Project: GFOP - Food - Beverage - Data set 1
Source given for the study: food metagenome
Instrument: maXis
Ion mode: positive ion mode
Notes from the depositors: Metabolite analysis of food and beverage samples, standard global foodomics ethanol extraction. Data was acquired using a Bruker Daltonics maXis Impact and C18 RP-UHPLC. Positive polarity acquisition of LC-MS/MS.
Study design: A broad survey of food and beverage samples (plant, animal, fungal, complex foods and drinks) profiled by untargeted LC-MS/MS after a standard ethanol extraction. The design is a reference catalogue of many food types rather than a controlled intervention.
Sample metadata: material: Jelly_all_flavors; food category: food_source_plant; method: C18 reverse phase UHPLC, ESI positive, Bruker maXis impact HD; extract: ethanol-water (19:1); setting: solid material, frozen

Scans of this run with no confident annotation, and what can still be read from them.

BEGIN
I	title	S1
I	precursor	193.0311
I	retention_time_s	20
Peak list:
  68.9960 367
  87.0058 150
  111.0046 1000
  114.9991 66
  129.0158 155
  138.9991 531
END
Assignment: Mass differences fit 3 H2O to 138.9991, CH2O2 + H2O to 129.0158. Low-mass fragments fit 87.0058 C3H3O3+. Formula candidates: C4H10NaO7+, score 0.44.

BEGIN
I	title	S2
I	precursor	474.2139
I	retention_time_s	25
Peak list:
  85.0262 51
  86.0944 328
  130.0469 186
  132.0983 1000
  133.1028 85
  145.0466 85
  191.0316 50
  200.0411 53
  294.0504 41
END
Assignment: Best ion formula, uncertain: C18H36NO13+. Another ion of the same compound would help confirm this.

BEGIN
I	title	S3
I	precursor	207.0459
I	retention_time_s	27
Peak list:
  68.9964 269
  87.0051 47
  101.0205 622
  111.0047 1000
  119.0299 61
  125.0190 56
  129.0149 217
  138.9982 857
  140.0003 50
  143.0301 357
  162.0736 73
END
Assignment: Mass differences fit CH2O2 + H2O to 143.0301. Formula candidates: C5H12NaO7+, score 0.37.

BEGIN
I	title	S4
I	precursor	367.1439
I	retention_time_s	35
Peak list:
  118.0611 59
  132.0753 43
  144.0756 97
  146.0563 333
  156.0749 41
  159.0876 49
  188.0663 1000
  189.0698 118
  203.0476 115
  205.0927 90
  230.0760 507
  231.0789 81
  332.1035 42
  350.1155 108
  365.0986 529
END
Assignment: [M+H]+ of C17H22N2O7; a weak lead is 1-beta-D-Glucopyranosyl-L-tryptophan, NC(Cc1cn(C2OC(CO)C(O)C(O)C2O)c2ccccc12)C(=O)O or something close to it.
Ranked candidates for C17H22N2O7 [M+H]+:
1-beta-D-Glucopyranosyl-L-tryptophan, NC(Cc1cn(C2OC(CO)C(O)C(O)C2O)c2ccccc12)C(=O)O (0.18)
Tryptophan 2-C-mannoside, NC(Cc1c(C2OC(CO)C(O)C(O)C2O)[nH]c2ccccc12)C(=O)O (0.07)
none of these (0.75)

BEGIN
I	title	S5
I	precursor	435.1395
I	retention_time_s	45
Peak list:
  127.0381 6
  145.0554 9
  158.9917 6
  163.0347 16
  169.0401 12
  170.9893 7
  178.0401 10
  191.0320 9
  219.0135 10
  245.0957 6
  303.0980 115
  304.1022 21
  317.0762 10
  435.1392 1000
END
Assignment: Mass differences fit C5H8O4 to 303.0980. Formula candidates: C17H27N2O9S+, score 0.09.

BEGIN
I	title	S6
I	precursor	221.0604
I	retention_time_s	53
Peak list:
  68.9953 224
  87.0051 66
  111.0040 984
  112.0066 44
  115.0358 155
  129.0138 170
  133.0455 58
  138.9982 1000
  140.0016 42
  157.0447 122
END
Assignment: Mass differences fit CH2O2 + H2O to 157.0447.

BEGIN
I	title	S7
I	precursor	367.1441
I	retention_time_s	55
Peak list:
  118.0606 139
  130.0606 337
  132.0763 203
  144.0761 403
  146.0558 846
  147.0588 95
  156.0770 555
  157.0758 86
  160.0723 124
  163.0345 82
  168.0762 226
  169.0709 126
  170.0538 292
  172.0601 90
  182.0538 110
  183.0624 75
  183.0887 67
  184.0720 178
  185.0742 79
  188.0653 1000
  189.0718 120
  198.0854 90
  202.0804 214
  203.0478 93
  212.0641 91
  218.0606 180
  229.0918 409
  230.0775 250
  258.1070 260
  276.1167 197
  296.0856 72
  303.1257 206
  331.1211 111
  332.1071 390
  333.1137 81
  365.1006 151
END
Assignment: [M+H]+ of C17H22N2O7; best candidate, uncertain: 1-beta-D-Glucopyranosyl-L-tryptophan, NC(Cc1cn(C2OC(CO)C(O)C(O)C2O)c2ccccc12)C(=O)O. Class: Nucleoside and nucleotide analogues.
Ranked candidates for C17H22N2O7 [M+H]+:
1-beta-D-Glucopyranosyl-L-tryptophan, NC(Cc1cn(C2OC(CO)C(O)C(O)C2O)c2ccccc12)C(=O)O (0.70)
Tryptophan 2-C-mannoside, NC(Cc1c(C2OC(CO)C(O)C(O)C2O)[nH]c2ccccc12)C(=O)O (0.09)
none of these (0.21)
Peak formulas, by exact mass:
157.0758 = C10H9N2+
163.0345 = C4H7N2O5+
183.0624 = C9H11O4+ loss of C8H12N2O3
183.0887 = C12H11N2+ loss of C5H12O7
184.0720 = C12H10NO+ loss of C5H13NO6
230.0775 = C13H12NO3+ loss of C4H11NO4
332.1071 = C17H18NO6+ loss of H2O + NH3

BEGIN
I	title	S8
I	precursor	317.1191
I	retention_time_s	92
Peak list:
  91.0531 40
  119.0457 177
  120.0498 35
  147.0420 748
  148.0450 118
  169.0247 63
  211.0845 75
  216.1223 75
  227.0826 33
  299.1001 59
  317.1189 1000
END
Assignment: C12H22NaO8+; most likely C12H22O8 as [M+Na]+. No structure assigned. This scan alone may not settle the call.
Peak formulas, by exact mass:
91.0531 = C7H7+
119.0457 = C6H8NaO+ loss of C6H14O7
147.0420 = C9H7O2+ loss of C3H15NaO6
317.1189 = precursor

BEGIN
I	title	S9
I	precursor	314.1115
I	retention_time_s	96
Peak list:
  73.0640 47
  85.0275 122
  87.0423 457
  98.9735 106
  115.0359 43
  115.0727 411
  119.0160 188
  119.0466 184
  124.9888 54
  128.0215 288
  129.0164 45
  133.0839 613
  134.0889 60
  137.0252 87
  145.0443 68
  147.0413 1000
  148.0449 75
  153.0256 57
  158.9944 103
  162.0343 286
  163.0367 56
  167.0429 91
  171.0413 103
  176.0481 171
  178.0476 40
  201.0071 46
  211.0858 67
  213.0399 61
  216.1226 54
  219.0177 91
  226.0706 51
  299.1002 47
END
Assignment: Best ion formula, uncertain: C14H17N3NaO4+. Another ion of the same compound would help confirm this.
Peak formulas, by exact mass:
73.0640 = C4H9O+
85.0275 = C4H5O2+
87.0423 = C4H7O2+
115.0359 = C3H8NaO3+ loss of C11H9N3O
129.0164 = C5H5O4+ loss of C9H12N3Na
153.0256 = C4H6N2NaO3+ loss of C10H11NO
167.0429 = C7H7N2O3+ loss of C7H10NNaO
178.0476 = C9H8NO3+ loss of C5H9N2NaO
211.0858 = C13H11N2O+ loss of CH6NNaO3

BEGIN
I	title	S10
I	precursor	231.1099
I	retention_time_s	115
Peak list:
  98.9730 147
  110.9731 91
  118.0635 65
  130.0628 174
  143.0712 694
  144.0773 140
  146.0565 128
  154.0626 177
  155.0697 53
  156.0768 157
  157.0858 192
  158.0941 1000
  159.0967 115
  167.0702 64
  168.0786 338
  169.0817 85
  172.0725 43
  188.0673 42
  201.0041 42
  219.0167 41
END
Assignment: Likely Tetrahydroharman-3-carboxylic acid, CC1NC(C(=O)O)Cc2c1[nH]c1ccccc21 (C13H14N2O2, [M+H]+). Class: Harmala alkaloids.
Ranked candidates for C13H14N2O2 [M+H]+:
Tetrahydroharman-3-carboxylic acid, CC1NC(C(=O)O)Cc2c1[nH]c1ccccc21 (0.73)
CC1c2c([nH]c3ccccc23)CNC1C(=O)O (0.04)
none of these (0.23)
Peak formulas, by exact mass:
118.0635 = C8H8N+ loss of C5H7NO2
130.0628 = C9H8N+ indolylmethyl (quinolinium)
154.0626 = C11H8N+ loss of C2H7NO2
158.0941 = C11H12N+ loss of C2H3NO2
168.0786 = C12H10N+ loss of CH5NO2
172.0725 = C11H10NO+ loss of C2H5NO
188.0673 = C11H10NO2+ loss of C2H5N

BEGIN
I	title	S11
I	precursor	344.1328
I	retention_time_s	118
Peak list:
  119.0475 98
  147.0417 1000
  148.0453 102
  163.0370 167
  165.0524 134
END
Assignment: [M+NH4]+ of C15H18O8; a weak lead is Coumaroyl Hexoside, O=C(C=Cc1ccc(O)cc1)OC1OC(CO)C(O)C(O)C1O or something close to it. Class: Cinnamic acids and derivatives.
Ranked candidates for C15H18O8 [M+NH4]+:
Coumaroyl Hexoside, O=C(C=Cc1ccc(O)cc1)OC1OC(CO)C(O)C(O)C1O (0.57)
O=C(C=Cc1ccccc1O)OC1OC(CO)C(O)C(O)C1O (0.05)
O=C(C=Cc1ccc(O)cc1)OCC1OC(O)C(O)C(O)C1O (0.04)
O=C(O)C=Cc1ccc(OC2OC(CO)C(O)C(O)C2O)cc1 (0.04)
none of these (0.30)
Peak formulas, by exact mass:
119.0475 = C8H7O+
147.0417 = C9H7O2+ loss of C6H15NO6
163.0370 = C9H7O3+ loss of C6H15NO5
165.0524 = C9H9O3+ loss of C6H13NO5

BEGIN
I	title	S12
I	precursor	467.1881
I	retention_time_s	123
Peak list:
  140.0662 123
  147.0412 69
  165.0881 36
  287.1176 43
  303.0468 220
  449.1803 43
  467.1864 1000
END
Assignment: Best ion formula, uncertain: C21H32NaO10+. This scan alone may not settle the call.

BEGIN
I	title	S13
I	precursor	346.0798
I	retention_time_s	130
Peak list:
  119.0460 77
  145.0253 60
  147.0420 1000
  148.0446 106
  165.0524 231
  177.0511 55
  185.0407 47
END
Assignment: No confident match or formula.

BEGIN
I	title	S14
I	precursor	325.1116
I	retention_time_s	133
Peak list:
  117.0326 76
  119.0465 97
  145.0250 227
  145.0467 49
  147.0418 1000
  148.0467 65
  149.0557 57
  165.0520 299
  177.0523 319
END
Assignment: C16H18N2NaO4+; most likely C16H18N2O4 as [M+Na]+. No structure assigned. Another ion of the same compound would help confirm this.
Peak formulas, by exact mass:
117.0326 = C8H5O+
145.0250 = C7H6NaO2+ loss of C9H12N2O2
177.0523 = C10H9O3+ loss of C6H9N2NaO

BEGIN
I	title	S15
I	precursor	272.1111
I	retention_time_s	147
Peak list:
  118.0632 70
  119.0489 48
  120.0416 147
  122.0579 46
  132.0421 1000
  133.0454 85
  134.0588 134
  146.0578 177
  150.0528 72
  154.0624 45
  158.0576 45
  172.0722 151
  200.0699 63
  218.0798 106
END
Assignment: [M+H]+ of C12H17NO6; best candidate, uncertain: O=C(O)c1ccccc1NCC(O)C(O)C(O)CO. Class: Benzene and substituted derivatives.
Ranked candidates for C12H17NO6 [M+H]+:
O=C(O)c1ccccc1NCC(O)C(O)C(O)CO (0.69)
none of these (0.31)
Peak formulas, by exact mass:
118.0632 = C8H8N+ loss of C4H10O6
119.0489 = C8H7O+ loss of C4H11NO5
120.0416 = C7H6NO+ loss of C5H12O5
122.0579 = C7H8NO+ loss of C5H10O5
132.0421 = C8H6NO+ loss of C4H12O5
134.0588 = C8H8NO+ loss of C4H10O5
146.0578 = C9H8NO+ loss of C3H10O5
150.0528 = C8H8NO2+ loss of C4H10O4
154.0624 = C11H8N+ loss of CH10O6
158.0576 = C10H8NO+ loss of C2H10O5
172.0722 = C11H10NO+ loss of CH8O5
200.0699 = C12H10NO2+ loss of H8O4
218.0798 = C12H12NO3+ loss of 3 H2O

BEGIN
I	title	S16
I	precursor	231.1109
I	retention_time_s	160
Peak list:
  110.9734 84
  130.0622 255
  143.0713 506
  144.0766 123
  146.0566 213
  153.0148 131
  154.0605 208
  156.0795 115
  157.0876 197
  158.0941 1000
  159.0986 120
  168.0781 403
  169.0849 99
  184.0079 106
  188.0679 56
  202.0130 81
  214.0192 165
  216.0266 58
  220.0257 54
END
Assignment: Likely Tetrahydroharman-3-carboxylic acid, CC1NC(C(=O)O)Cc2c1[nH]c1ccccc21 (C13H14N2O2, [M+H]+). Class: Harmala alkaloids. This scan alone may not settle the call.
Ranked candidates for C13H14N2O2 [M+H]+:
Tetrahydroharman-3-carboxylic acid, CC1NC(C(=O)O)Cc2c1[nH]c1ccccc21 (0.80)
none of these (0.20)
Peak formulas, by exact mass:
130.0622 = C9H8N+ indolylmethyl (quinolinium)
156.0795 = C11H10N+ loss of C2H5NO2
158.0941 = C11H12N+ loss of C2H3NO2
168.0781 = C12H10N+ loss of CH5NO2
188.0679 = C11H10NO2+ loss of C2H5N
